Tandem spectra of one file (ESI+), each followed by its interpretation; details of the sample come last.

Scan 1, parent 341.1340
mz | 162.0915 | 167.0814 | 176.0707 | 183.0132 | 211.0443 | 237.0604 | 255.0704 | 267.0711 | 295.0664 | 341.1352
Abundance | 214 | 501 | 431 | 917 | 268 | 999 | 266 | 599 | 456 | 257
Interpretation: The ion is C15H21N2O7+. Another ion of the same compound would help confirm this. Observed at 1.6 min.

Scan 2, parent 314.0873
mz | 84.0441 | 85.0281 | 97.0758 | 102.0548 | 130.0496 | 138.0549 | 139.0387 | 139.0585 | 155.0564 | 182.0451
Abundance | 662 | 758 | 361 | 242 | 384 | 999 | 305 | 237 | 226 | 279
ion | C4H6NO+ | C4H5O2+ | - | C4H8NO2+ | C5H8NO3+ (C8H8O5 lost) | C7H8NO2+ (C6H8O6 lost) | C7H7O3+ (C6H9NO5 lost) | - | C7H9NO3+• | C8H8NO4+ (C5H8O4 lost)
Interpretation: C13H16NO8+; most likely C13H15NO8 as [M+H]+. No structure assigned. (p = 0.71). Observed at 1.7 min.
Possible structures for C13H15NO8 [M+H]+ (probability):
COC(=O)C1=CC2OC(C)=NC2C(C(O)C2COC(=O)O2)O1: 0.08
NC(=O)c1ccc(OC2OC(C(=O)O)C(O)C(O)C2O)cc1: 0.04
not listed: 0.88

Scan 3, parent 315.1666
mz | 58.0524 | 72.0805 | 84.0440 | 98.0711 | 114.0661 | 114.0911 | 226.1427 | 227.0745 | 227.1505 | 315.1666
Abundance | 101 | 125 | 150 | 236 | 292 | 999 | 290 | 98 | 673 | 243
ion | - | C4H10N+ | C4H6NO+ | C4H8N3+ | C4H8N3O+ | C6H12NO+ | C12H20NO3+ (CH3N3O2 lost) | - | C10H19N4O2+ (C3H4O3 lost) | precursor
Interpretation: Tentative composition C13H23N4O5+. The call may need more than this one scan. (p = 0.54). Observed at 1.9 min.

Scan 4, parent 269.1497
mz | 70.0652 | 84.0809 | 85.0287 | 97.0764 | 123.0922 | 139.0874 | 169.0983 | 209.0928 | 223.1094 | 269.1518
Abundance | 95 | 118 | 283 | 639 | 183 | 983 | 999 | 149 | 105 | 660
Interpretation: Mass differences fit C6H10O4 to 123.0922. Low-mass fragments fit 97.0764 C5H9N2+, 85.0287 C4H5O2+, 84.0809 C5H10N+, 70.0652 C4H8N+. Formula: undetermined. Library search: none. Observed at 2.1 min.

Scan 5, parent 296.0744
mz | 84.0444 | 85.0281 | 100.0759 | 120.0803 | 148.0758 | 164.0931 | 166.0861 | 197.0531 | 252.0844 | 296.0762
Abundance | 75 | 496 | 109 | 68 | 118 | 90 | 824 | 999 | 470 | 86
ion | C4H6NO+ | C4H5O2+ | C5H10NO+ (C6H5NaO6 lost) | C8H10N+ (C3H5NaO7 lost) | C9H10NO+ (C2H5NaO6 lost) | - | C9H12NO2+ (C2H3NaO5 lost) | - | C10H15NNaO5+ (CO2 lost) | precursor
Interpretation: Tentative composition C11H15NNaO7+. Another ion of the same compound would help confirm this. (p = 0.83). Observed at 2.2 min.

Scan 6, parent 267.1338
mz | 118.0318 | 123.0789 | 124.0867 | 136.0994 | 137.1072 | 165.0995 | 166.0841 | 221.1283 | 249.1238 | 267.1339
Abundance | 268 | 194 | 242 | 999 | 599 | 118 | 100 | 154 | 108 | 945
ion | - | - | - | C8H12N2+• | C8H13N2+ (C5H6O4 lost) | - | - | C12H17N2O2+ (CH2O2 lost) | - | precursor
Interpretation: C13H19N2O4+; most likely C13H18N2O4 as [M+H]+. No structure assigned. (p = 0.84). Observed at 2.2 min.

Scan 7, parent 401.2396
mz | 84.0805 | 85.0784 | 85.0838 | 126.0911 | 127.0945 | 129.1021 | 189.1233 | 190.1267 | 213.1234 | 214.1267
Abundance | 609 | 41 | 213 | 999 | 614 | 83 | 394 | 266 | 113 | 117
ion | C5H10N+ | - | - | C7H12NO+ | - | C6H13N2O+ | C8H17N2O3+ | - | C10H17N2O3+ (C8H16N2O3 lost) | -
Interpretation: Tentatively CC(=O)NCCCCC(NC(=O)C(CCCCNC(C)=O)NC(C)=O)C(=O)O or a related isomer (C18H32N4O6, [M+H]+). Likely class: Carboxylic acids and derivatives. (p = 0.51). Observed at 2.3 min.
Possible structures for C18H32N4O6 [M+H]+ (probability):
CC(=O)NCCCCC(NC(=O)C(CCCCNC(C)=O)NC(C)=O)C(=O)O: 0.43
not listed: 0.57

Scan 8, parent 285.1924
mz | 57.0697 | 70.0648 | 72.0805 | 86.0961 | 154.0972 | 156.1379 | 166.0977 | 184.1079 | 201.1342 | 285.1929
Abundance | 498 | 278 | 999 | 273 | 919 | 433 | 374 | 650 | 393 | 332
ion | C4H9+ | C4H8N+ | C4H10N+ | C5H12N+ (C8H13N3O3 lost) | C7H12N3O+ (C6H13NO2 lost) | C9H18NO+ (C4H7N3O2 lost) | C8H12N3O+ (C5H13NO2 lost) | C8H14N3O2+ (C5H11NO lost) | C8H17N4O2+ (C5H8O lost) | precursor
Interpretation: Tentative composition C13H25N4O3+. (p = 0.61). Observed at 2.3 min.

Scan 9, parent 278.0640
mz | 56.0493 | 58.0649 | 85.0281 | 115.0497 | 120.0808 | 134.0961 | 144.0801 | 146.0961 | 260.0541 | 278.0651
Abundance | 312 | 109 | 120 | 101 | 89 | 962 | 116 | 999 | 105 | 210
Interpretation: Tentative formulas, best first: C14H13FNO2S+, score 0.82; C17H12NOS+, score 0.12. The first would be C14H12FNO2S as [M+H]+. Assuming C14H13FNO2S+: peaks explained: 260.0541 C14H11FNOS+, 146.0961 C10H12N+, 144.0801 C10H10N+, 85.0281 C4H5O2+, 58.0649 C3H8N+, 56.0493 C3H6N+. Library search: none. Observed at 2.3 min.

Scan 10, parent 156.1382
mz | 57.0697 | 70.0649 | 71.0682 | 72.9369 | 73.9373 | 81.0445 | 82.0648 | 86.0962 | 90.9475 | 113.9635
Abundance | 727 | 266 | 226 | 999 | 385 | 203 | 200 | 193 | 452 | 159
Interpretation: The ion is C9H18NO+. Possibly formed in the source. Some main peaks are unassigned, so the spectrum may be mixed. Observed at 2.5 min.

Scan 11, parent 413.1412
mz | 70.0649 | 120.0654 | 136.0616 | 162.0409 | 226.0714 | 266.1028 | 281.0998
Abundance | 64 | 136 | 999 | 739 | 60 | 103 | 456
ion | C4H8N+ | C4H10NO3+ (*NC(C(=O)O)C(C)O) | C5H6N5+ protonated adenine | C6H4N5O+ | - | C14H12N5O+ (CH9NO7 lost) | C12H15N3O5+•
Interpretation: [M+H]+ of C15H20N6O8, probably N6-Threonylcarbamoyladenosine, CC(O)C(NC(=O)Nc1ncnc2c1ncn2C1OC(CO)C(O)C1O)C(=O)O. (p = 0.75). Observed at 2.5 min.
Possible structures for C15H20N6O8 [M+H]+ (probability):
N6-Threonylcarbamoyladenosine, CC(O)C(NC(=O)Nc1ncnc2c1ncn2C1OC(CO)C(O)C1O)C(=O)O: 0.75
not listed: 0.25

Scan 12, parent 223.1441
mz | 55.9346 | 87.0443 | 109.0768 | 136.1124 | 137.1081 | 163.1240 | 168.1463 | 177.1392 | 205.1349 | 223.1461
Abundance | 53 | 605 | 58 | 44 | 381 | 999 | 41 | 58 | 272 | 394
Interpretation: Tentative composition C12H19N2O2+. Observed at 2.5 min.

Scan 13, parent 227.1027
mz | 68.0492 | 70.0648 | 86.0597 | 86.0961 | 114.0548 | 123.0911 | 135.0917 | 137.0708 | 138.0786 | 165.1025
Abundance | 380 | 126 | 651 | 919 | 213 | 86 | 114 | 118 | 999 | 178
ion | C4H6N+ (C6H9NO4 lost) | C4H8N+ (C6H7NO4 lost) | C4H8NO+ (C6H7NO3 lost) | C5H12N+ (C5H3NO4 lost) | C5H8NO2+ (C5H7NO2 lost) | C7H11N2+ (C3H4O4 lost) | C8H11N2+ (C2H4O4 lost) | C7H9N2O+ (C3H6O3 lost) | C7H10N2O+• | C9H13N2O+ (CH2O3 lost)
Interpretation: C10H15N2O4+; most likely C10H14N2O4 as [M+H]+. No structure assigned. (p = 0.85). Observed at 2.5 min.

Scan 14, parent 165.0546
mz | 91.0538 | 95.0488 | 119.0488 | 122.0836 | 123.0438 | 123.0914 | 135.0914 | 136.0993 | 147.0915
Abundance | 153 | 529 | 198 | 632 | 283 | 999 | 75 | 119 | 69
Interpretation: The ion is C9H9O3+. A better scan would help confirm this. Some main peaks are unassigned, so the spectrum may be mixed. Observed at 2.6 min.

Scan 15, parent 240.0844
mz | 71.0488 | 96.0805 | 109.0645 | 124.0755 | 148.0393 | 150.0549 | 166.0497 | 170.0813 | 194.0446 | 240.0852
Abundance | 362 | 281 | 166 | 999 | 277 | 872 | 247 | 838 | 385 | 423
ion | C4H7O+ (C5H8NNaO4 lost) | C6H10N+ (C3H5NaO5 lost) | C7H9O+ (C2H6NNaO4 lost) | C7H10NO+ (C2H5NaO4 lost) | C8H6NO2+ (CH9NaO3 lost) | C8H8NO2+ (CH7NaO3 lost) | C8H8NO3+ (CH7NaO2 lost) | C8H12NO3+ (CH3NaO2 lost) | - | precursor
Interpretation: Tentative composition C9H15NNaO5+. Another ion of the same compound would help confirm this. (p = 0.73). Observed at 2.6 min.

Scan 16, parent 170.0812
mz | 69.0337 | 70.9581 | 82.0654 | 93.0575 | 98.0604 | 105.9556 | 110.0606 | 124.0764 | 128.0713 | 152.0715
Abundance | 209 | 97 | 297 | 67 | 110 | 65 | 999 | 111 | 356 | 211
ion | C4H5O+ (C4H7NO2 lost) | - | C5H8N+ (C3H4O3 lost) | - | C5H8NO+ (C3H4O2 lost) | - | C6H8NO+ (C2H4O2 lost) | - | C6H10NO2+ (C2H2O lost) | -
Interpretation: The ion is C8H12NO3+. A better scan would help confirm this. (p = 0.97). Observed at 2.6 min.

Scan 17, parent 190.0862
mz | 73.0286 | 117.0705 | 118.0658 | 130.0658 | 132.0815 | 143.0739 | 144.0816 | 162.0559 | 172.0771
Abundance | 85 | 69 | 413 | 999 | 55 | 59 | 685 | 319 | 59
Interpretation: The ion is C11H12NO2+. Another ion of the same compound would help confirm this. Observed at 2.7 min.

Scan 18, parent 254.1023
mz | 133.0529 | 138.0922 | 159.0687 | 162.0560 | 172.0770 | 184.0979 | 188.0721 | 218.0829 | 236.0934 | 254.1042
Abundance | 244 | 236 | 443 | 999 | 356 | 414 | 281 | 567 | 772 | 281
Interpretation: The ion is C12H16NO5+. Another ion of the same compound would help confirm this. Observed at 2.7 min.

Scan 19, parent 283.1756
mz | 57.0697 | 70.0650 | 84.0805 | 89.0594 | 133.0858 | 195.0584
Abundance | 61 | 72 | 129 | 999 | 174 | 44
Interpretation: Low-mass fragments fit 133.0858 C6H13O3+, 89.0594 C4H9O2+, 84.0805 C5H10N+, 70.0650 C4H8N+, 57.0697 C4H9+. Possible markers: 133.0858 (polyethylene glycol unit), 89.0594 (polyethylene glycol unit). Tentative formulas, best first: C13H23N4O3+, score 0.13. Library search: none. Observed at 2.7 min.

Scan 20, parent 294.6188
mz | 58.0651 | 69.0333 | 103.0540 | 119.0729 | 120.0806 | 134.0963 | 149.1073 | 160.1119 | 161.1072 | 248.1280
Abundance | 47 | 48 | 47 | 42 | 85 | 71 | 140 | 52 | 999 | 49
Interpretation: Formula: undetermined. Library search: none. Observed at 2.7 min.

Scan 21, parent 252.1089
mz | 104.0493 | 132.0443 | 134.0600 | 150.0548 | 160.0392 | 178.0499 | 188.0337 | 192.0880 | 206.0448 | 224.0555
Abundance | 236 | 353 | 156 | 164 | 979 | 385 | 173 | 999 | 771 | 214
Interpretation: Mass differences fit C2H4O2 to 192.0880. Low-mass fragments fit 104.0493 C7H6N+. Formula: undetermined. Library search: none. Observed at 2.8 min.

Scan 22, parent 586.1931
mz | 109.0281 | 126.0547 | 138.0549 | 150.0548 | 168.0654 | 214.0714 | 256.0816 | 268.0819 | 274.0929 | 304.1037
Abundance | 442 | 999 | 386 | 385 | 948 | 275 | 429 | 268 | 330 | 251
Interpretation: Low-mass fragments fit 168.0654 C8H10NO3+, 138.0549 C7H8NO2+, 126.0547 C6H8NO2+, 109.0281 C6H5O2+. Formula: undetermined. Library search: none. Observed at 2.9 min.

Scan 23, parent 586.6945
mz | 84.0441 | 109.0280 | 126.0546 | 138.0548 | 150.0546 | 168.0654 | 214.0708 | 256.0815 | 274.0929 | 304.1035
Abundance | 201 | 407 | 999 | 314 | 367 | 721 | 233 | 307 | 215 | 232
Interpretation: Low-mass fragments fit 168.0654 C8H10NO3+, 138.0548 C7H8NO2+, 126.0546 C6H8NO2+, 109.0280 C6H5O2+, 84.0441 C4H6NO+. Possible markers: 84.0441 (glutamate or glutamine fragment). Formula: undetermined. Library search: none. Observed at 2.9 min.

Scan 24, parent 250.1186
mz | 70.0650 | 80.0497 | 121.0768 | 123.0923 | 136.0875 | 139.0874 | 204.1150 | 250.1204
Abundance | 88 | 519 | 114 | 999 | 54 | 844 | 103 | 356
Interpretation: Mass differences fit C5H7NO3 to 121.0768. Low-mass fragments fit 80.0497 C5H6N+, 70.0650 C4H8N+. Formula: undetermined. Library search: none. Observed at 3.0 min.

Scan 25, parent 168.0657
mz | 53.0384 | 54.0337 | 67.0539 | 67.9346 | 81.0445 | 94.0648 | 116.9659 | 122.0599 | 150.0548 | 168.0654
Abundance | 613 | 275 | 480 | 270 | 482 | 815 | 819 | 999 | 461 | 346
ion | C4H5+ (C4H5NO3 lost) | C3H4N+ (C5H6O3 lost) | C5H7+ (C3H3NO3 lost) | - | - | C6H8N+ (C2H2O3 lost) | - | C7H8NO+ (CH2O2 lost) | C8H8NO2+ (H2O lost) | precursor
Interpretation: [M+H]+ of C8H9NO3; best candidate, uncertain: Pyridoxal, Cc1ncc(CO)c(C=O)c1O. (p = 0.58). Observed at 3.1 min.
Possible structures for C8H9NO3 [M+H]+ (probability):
Pyridoxal, Cc1ncc(CO)c(C=O)c1O: 0.58
5-Hydroxy-2,3,3a,4,5,7a-hexahydro-1H-isoindole-1,3-dione, O=C1NC(=O)C2CC(O)C=CC12: 0.05
not listed: 0.37

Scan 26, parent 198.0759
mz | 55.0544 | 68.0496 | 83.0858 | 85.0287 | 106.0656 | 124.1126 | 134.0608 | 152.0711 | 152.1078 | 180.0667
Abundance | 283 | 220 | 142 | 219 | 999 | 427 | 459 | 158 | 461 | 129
ion | C4H7+ (C5H5NO4 lost) | C4H6N+ (C5H6O4 lost) | C6H11+ (C3HNO4 lost) | C4H5O2+ (C5H7NO2 lost) | C7H8N+ (C2H4O4 lost) | - | - | C8H10NO2+ (CH2O2 lost) | - | -
Interpretation: C9H12NO4+; most likely C9H11NO4 as [M+H]+. No structure assigned. (p = 0.85). Observed at 3.1 min.
Possible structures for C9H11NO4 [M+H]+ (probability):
2-pyrrol-1-ylpentanedioic acid, O=C(O)CCC(C(=O)O)n1cccc1: 0.13
not listed: 0.87

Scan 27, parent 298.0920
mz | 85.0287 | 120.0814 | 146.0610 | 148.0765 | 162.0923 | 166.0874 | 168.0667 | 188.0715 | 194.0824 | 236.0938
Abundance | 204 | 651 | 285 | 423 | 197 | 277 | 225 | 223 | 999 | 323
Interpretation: The ion is C13H16NO7+. A better scan would help confirm this. Observed at 3.2 min.

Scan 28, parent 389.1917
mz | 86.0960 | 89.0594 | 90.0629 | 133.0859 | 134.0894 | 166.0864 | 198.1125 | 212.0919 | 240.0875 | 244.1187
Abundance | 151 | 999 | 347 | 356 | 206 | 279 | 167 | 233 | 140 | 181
ion | C5H12N+ | C4H9O2+ | - | C6H13O3+ | - | C9H12NO2+ | C10H16NO3+ (C7H13NO5 lost) | C10H14NO4+ (C7H15NO4 lost) | - | -
Interpretation: C17H29N2O8+; most likely C17H28N2O8 as [M+H]+. No structure assigned. Likely class: Carboxylic acids and derivatives. A better scan would help confirm this. (p = 0.92). Observed at 3.3 min.

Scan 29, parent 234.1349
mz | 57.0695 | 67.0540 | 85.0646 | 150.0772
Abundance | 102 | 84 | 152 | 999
ion | C4H9+ (C7H7N5O lost) | C5H7+ (C6H9N5O lost) | C5H9O+ (C6H7N5 lost) | C6H8N5+ (C5H8O lost)
Interpretation: C11H16N5O+; most likely C11H15N5O as [M+H]+. No structure assigned. (p = 0.90). Observed at 3.4 min.
Possible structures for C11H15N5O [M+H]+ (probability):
N-methyl-9-(oxan-2-yl)purin-6-amine, CNc1ncnc2c1ncn2C1CCCCO1: 0.26
not listed: 0.74

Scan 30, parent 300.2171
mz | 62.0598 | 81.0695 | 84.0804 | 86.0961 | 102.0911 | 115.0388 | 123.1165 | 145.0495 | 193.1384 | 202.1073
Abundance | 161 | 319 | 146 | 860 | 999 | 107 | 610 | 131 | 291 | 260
ion | C2H8NO+ | C6H9+ | C5H10N+ | C5H12N+ | C5H12NO+ (C11H18O3 lost) | C5H7O3+ (C11H23NO lost) | C9H15+ (C7H15NO4 lost) | C6H9O4+ (C10H21N lost) | - | C9H16NO4+ (C7H14 lost)
Interpretation: Tentative composition C16H30NO4+. A better scan would help confirm this. (p = 0.76). Observed at 3.5 min.

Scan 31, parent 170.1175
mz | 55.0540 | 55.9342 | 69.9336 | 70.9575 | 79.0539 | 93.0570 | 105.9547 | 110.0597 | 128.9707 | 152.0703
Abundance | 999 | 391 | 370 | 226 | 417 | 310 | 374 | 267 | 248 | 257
ion | C4H7+ (C5H9NO2 lost) | - | - | - | C6H7+ (C3H9NO2 lost) | C6H7N+• | - | C6H8NO+ (C3H8O lost) | - | -
Interpretation: C9H16NO2+; most likely C9H15NO2 as [M+H]+. No structure assigned. (p = 0.74). Observed at 3.8 min.

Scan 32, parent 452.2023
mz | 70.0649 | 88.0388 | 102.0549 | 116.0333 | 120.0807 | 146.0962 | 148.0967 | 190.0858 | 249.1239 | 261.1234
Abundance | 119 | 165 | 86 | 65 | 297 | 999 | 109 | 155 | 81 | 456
ion | C4H8N+ | C3H6NO2+ | C4H8NO2+ | C4H6NO3+ | C8H10N+ | C10H12N+ | C6H14NO3+ | C11H12NO2+ | - | C14H17N2O3+ (C7H13NO5 lost)
Interpretation: Tentative composition C21H30N3O8+. Another ion of the same compound would help confirm this. (p = 0.56). Observed at 3.8 min.

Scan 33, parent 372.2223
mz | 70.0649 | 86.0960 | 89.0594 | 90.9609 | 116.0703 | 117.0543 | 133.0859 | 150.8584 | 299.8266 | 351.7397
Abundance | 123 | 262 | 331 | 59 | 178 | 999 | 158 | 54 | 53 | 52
ion | - | - | C4H9O2+ | - | - | C5H9O3+ | C6H13O3+ | - | - | -
Interpretation: Tentative composition C15H34NO9+. (p = 0.87). Observed at 3.8 min.

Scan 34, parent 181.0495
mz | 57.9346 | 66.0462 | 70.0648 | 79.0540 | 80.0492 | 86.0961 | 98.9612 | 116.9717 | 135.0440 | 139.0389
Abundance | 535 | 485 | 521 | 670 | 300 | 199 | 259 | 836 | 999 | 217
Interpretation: Mass differences fit C2H2O to 139.0389, CH2O2 to 135.0440. Low-mass fragments fit 139.0389 C7H7O3+, 79.0540 C6H7+. Formula: undetermined. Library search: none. Observed at 4.0 min.

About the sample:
Organism: Amycolatopsis japonicum
MS platform: Orbitrap ID-X
Study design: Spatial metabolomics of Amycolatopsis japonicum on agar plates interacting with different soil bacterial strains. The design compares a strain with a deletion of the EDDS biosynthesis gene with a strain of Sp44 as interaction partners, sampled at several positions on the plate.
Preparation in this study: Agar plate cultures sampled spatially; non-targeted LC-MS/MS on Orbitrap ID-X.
Genotype: EDDS gene deletion mutant
Setting: agar plate
Title: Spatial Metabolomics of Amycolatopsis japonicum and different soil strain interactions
